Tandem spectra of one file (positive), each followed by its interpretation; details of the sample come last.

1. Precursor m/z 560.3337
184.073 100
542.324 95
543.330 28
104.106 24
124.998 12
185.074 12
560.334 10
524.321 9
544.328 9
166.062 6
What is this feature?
Probably LPC 20:4;O, C28H50NO8P, as [M+H]+. (p = 0.79). Eluted at 349 s.
Peak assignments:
  104.106: C5H14NO+
  166.062: C5H13NO3P+
  184.073: C5H15NO4P+
  542.324: C28H49NO7P+ loss of H2O
  560.334: precursor

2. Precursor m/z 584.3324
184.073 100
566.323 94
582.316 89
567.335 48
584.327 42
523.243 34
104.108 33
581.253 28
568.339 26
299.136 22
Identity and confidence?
Ion formula probably C28H52NNaO8P+. Eluted at 349 s.

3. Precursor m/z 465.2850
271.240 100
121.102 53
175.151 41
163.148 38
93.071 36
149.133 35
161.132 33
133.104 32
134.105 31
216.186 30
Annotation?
Likely formula C26H40O7 ([M+H]+, ion C26H41O7+). Much of the strong signal is not assigned to this ion. Eluted at 351 s.

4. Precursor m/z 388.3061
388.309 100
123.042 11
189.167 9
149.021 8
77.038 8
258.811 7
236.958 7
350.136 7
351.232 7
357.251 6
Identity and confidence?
By mass alone: 77.038 C6H5+. Formula: undetermined. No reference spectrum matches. Eluted at 351 s.

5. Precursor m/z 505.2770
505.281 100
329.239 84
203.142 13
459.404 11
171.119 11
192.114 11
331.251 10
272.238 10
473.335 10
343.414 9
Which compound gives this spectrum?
Formula: undetermined. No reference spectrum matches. Eluted at 351 s.

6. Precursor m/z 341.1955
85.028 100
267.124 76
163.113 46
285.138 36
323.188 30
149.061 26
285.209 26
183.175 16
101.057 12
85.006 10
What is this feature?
Ion formula probably C18H29O6+. This scan alone may not settle the call. Eluted at 352 s.

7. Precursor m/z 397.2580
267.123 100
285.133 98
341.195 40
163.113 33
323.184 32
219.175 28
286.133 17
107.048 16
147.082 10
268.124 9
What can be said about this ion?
Likely formula C22H36O6 ([M+H]+, ion C22H37O6+). This scan alone may not settle the call. (p = 0.73). Eluted at 352 s.
Peak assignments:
  267.123: C14H19O5+
  285.133: C14H21O6+
  323.184: C18H27O5+ loss of C4H10O
  341.195: C18H29O6+ loss of C4H8
Ranked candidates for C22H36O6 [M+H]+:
  0.16 CC(C)(C)c1cc(CCC(=O)OCC(CO)(CO)CO)cc(C(C)(C)C)c1O
  0.09 3,4-dibutoxy-2-heptyl-5,6-dihydroxybenzoic acid, CCCCCCCc1c(OCCCC)c(OCCCC)c(O)c(O)c1C(=O)O
  0.75 none of these

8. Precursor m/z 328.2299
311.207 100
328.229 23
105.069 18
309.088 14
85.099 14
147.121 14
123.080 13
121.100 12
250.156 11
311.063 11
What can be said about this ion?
Ion formula probably C18H34NO2S+. This scan alone may not settle the call. Eluted at 352 s.

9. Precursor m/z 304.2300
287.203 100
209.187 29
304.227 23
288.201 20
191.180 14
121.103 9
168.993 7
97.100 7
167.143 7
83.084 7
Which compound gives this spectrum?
Ion formula probably C16H34NO2S+. This scan alone may not settle the call. (p = 0.67). Eluted at 358 s.
Peak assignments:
  167.143: C11H19O+
  287.203: C16H31O2S+ loss of NH3
  304.227: precursor

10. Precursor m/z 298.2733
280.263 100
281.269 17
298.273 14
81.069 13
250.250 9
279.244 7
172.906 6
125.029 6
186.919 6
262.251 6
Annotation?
Ion formula probably C18H36NO2+. (p = 0.51). Eluted at 364 s.
Peak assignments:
  81.069: C6H9+
  280.263: C18H34NO+ loss of H2O
  298.273: precursor

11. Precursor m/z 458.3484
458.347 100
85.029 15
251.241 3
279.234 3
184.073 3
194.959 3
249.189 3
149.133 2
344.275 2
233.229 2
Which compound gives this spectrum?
Ion formula probably C25H48NO6+. This scan alone may not settle the call. Eluted at 365 s.

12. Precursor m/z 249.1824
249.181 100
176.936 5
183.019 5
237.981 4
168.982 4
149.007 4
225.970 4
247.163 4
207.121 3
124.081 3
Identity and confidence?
Composition C14H26NaO2+; not identified further. This ion alone may not settle the call. Eluted at 365 s.

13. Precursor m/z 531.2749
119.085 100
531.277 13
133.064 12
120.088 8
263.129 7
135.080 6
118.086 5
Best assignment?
By mass alone: 135.080 C9H11O+, 119.085 C9H11+, 118.086 C5H12NO2+. Formula: undetermined. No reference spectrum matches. Eluted at 372 s.

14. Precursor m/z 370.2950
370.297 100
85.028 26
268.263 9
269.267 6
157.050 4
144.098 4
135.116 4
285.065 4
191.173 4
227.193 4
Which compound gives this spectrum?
By mass alone: 157.050 C7H9O4+, 85.028 C4H5O2+. Candidate ion formulas, none certain: C21H40NO4+ (score 0.09, explains 25%). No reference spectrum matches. Eluted at 375 s.

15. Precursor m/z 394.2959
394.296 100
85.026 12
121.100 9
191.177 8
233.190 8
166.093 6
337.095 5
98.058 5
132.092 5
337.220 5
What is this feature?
Ion formula probably C23H40NO4+. This scan alone may not settle the call. Eluted at 377 s.

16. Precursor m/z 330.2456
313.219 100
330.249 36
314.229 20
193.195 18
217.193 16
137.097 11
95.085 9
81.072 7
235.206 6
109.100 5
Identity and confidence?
Ion formula probably C18H36NO2S+. This scan alone may not settle the call. (p = 0.75). Eluted at 379 s.
Peak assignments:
  95.085: C7H11+
  109.100: C8H13+
  137.097: C9H13O+
  193.195: C14H25+
  235.206: C16H27O+ loss of C2H9NOS
  313.219: C18H33O2S+ loss of NH3

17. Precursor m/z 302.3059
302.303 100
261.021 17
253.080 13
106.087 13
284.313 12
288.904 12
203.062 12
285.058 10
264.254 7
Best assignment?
Composition C18H40NO2+; not identified further. This scan alone may not settle the call. Eluted at 381 s.

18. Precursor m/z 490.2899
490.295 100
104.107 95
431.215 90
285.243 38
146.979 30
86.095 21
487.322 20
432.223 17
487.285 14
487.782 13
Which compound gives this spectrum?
Losses from the precursor: C3H9N to 431.215. By mass alone: 104.107 C5H14NO+. Possible markers: 104.107 (choline). Candidate ion formulas, none certain: C22H46NNaO7P+ (score 0.33, explains 54%). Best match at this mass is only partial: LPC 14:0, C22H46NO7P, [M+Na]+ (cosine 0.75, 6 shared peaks). Eluted at 384 s.

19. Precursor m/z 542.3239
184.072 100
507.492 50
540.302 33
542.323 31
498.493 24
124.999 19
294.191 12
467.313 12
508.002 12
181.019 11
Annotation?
A weak lead: LPC 20:5, C28H48NO7P, [M+H]+. Eluted at 391 s.

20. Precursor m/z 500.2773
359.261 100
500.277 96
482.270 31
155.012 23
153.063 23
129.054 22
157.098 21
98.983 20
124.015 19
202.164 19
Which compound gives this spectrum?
Ion formula probably C25H43NO7P+. Eluted at 394 s.

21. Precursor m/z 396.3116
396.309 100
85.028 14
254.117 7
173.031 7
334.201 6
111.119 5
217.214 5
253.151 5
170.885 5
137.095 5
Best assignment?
Composition C23H42NO4+; not identified further. This scan alone may not settle the call. Eluted at 395 s.

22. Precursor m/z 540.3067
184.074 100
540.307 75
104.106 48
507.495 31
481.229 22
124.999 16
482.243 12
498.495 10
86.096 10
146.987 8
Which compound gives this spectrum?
Ion formula probably C26H48NNaO7P+. Eluted at 395 s.

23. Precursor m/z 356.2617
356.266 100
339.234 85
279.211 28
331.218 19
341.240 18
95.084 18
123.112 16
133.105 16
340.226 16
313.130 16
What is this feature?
Losses from the precursor: NH3 to 339.234. Formula: undetermined. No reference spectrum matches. Eluted at 396 s.

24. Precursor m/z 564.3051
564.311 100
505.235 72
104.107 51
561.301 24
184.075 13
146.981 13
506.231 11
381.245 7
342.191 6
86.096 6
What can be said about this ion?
By mass alone: 104.107 C5H14NO+, 86.096 C5H12N+. Possible markers: 104.107 (choline). Formula: undetermined. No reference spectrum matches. Eluted at 397 s.

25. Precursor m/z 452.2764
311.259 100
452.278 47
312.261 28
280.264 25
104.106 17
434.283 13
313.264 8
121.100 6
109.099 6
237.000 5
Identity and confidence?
Composition C21H43NO7P+; not identified further. This scan alone may not settle the call. Eluted at 398 s.

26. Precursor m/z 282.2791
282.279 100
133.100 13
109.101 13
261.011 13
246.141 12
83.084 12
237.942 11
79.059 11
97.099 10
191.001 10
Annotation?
Ion formula probably C18H36NO+. Possibly formed in the source. Eluted at 399 s.

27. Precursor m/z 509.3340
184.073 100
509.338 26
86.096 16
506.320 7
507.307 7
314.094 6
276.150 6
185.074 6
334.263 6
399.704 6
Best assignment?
Ion formula probably C24H50N2O7P+. This scan alone may not settle the call. (p = 0.72). Eluted at 400 s.
Peak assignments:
  86.096: C5H12N+
  184.073: C5H15NO4P+
  509.338: precursor
Ranked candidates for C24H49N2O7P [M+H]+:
  0.14 CCCCCCCCCCCCCCCC(=O)NC(COP(=O)([O-])OCC[N+](C)(C)C)C(=O)O
  0.86 none of these

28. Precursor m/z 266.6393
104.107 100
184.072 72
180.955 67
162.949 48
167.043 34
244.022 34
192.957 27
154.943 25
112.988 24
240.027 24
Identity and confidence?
Formula: undetermined. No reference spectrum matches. Eluted at 402 s.

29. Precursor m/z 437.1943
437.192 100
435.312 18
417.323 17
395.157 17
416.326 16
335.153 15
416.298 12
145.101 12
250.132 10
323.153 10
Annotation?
Ion formula probably C24H30NaO6+. This scan alone may not settle the call. Eluted at 403 s.

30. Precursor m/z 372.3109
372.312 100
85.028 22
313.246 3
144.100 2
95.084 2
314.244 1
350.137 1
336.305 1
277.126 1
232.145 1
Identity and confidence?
By mass alone: 85.028 C4H5O2+. Formula: undetermined. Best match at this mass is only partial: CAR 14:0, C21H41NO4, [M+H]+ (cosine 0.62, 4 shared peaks). Eluted at 405 s.

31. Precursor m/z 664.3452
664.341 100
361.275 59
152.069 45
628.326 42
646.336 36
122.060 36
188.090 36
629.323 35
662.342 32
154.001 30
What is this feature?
Ion formula probably C31H55NO12P+. This scan alone may not settle the call. Eluted at 406 s.

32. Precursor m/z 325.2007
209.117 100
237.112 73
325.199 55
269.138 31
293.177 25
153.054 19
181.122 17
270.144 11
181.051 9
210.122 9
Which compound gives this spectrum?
Likely formula C18H28O5 ([M+H]+, ion C18H29O5+). (p = 0.80). Eluted at 406 s.
Peak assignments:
  153.054: C8H9O3+
  181.122: C11H17O2+
  209.117: C12H17O3+
  237.112: C13H17O4+ loss of C5H12O
  269.138: C14H21O5+ loss of C4H8
  325.199: precursor

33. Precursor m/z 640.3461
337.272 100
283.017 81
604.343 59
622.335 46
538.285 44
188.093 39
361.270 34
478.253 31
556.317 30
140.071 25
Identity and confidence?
Ion formula probably C29H55NO12P+. Eluted at 407 s.

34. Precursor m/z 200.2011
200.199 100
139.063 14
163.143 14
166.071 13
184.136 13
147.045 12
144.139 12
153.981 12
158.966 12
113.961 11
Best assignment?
Composition C12H26NO+; not identified further. This scan alone may not settle the call. Eluted at 408 s.

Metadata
Species: Homo sapiens
MS platform: maXis 4G
Preparation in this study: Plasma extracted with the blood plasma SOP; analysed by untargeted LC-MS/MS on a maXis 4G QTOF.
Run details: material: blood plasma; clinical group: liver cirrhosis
Dataset: Nobel twin study blood plasma
